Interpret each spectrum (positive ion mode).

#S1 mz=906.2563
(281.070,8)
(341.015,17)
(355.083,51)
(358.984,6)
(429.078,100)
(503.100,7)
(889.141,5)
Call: Reads as siloxane background ion. A better scan would help confirm this. It comes off at 1451 s.

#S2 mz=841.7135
(184.076,100) C12H10NO+
(781.744,16)
(782.712,12) C48H97NO4P+ (loss of CHNO2)
(823.840,28)
Call: Probably SM 44:2;O2, C49H97N2O6P, as [M+H]+. A better scan would help confirm this. It comes off at 1452 s.

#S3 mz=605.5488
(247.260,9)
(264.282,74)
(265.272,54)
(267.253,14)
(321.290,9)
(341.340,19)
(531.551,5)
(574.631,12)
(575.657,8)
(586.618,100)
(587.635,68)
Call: Composition C39H73O4+; not identified further. A better scan would help confirm this. It comes off at 1464 s.

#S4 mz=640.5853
(255.231,12) C16H31O2+
(283.262,100) C18H35O2+
(284.266,11)
(311.293,26) C20H39O2+
(312.297,15)
(622.612,5)
(640.579,15) C39H78NO5+ (precursor)
Call: Best ion formula, uncertain: C39H78NO5+. It comes off at 1464 s.

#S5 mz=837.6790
(146.982,11) C2H5NaO4P+
(654.615,100)
(778.607,34) C44H86NNaO6P+ (loss of C3H9N)
(837.685,21) C47H95N2NaO6P+ (precursor)
Call: Probably SM 42:1;O2, C47H95N2O6P, as [M+Na]+. It comes off at 1467 s.

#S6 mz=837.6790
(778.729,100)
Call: Composition C47H95N2NaO6P+; not identified further. This ion alone may not settle the call. Much of the strong signal is not assigned to this ion. It comes off at 1467 s.

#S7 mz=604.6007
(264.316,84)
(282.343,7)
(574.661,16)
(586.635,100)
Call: Reads as inorganic or metal-containing ion. It comes off at 1471 s.

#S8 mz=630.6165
(250.253,13) C17H32N+
(262.253,100) C18H32N+
(263.256,11)
(264.268,20) C18H34N+
(280.263,22) C18H34NO+
(282.279,5) C18H36NO+
Call: Tentatively the lipid Cer 42:2;O2 (C42H81NO3, [M+H-H2O]+). It comes off at 1478 s.

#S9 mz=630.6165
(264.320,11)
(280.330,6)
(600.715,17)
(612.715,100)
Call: Composition C42H80NO2+; not identified further. A better scan would help confirm this. Much of the strong signal is not assigned to this ion. It comes off at 1478 s.

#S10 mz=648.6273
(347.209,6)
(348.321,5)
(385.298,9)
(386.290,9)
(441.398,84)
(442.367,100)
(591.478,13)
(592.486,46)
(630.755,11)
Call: Best ion formula, uncertain: C42H82NO3+. It comes off at 1481 s.

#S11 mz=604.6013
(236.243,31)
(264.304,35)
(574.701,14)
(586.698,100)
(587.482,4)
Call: Composition C40H78NO2+; not identified further. A better scan would help confirm this. Much of the strong signal is not assigned to this ion. It comes off at 1482 s.

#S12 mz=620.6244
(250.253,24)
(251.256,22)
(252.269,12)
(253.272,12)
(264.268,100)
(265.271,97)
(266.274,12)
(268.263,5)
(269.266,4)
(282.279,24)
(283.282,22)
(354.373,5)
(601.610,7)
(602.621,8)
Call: Best ion formula, uncertain: C41H80NO2+. The selected precursor is its M+2 isotope peak. It comes off at 1500 s.

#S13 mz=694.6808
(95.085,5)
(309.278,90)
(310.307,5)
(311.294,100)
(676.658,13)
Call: Fragments with one fitting formula: 95.085 C7H11+. Candidate ion formulas, none certain: C43H88N3O3+ (55% of fragment height). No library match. It comes off at 1501 s.

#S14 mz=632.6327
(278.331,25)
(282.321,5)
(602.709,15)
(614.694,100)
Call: Best ion formula, uncertain: C42H82NO2+. A better scan would help confirm this. Much of the strong signal is not assigned to this ion. It comes off at 1513 s.

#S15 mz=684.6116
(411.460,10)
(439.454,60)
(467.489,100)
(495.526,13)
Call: Composition C41H82NO6+; not identified further. A better scan would help confirm this. It comes off at 1515 s.

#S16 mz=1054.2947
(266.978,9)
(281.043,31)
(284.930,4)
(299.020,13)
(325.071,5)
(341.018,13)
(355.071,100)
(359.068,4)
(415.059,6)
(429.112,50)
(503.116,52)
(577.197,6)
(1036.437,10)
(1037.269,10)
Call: Reads as siloxane background ion. A better scan would help confirm this. It comes off at 1516 s.

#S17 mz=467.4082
(95.085,48) C7H11+
(97.101,10) C7H13+
(109.101,40) C8H13+
(111.116,6) C8H15+
(123.117,16) C9H15+
(137.132,7) C10H17+
(155.143,7) C10H19O+
(165.164,5) C12H21+
(183.174,23) C12H23O+
(193.195,3) C14H25+
(211.205,16) C14H27O+
(239.237,3) C16H31O+
(467.409,100) C29H55O4+ (precursor)
Call: Best ion formula, uncertain: C29H55O4+. Likely class: Glycerolipids. It comes off at 1518 s.

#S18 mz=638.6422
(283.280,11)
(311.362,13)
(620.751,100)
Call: Composition C41H84NO3+; not identified further. A better scan would help confirm this. Much of the strong signal is not assigned to this ion. It comes off at 1521 s.

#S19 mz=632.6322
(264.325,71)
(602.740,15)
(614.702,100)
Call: Best ion formula, uncertain: C42H82NO2+. A better scan would help confirm this. Much of the strong signal is not assigned to this ion. It comes off at 1522 s.

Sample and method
Instrument: LTQ Velos ETD
Sample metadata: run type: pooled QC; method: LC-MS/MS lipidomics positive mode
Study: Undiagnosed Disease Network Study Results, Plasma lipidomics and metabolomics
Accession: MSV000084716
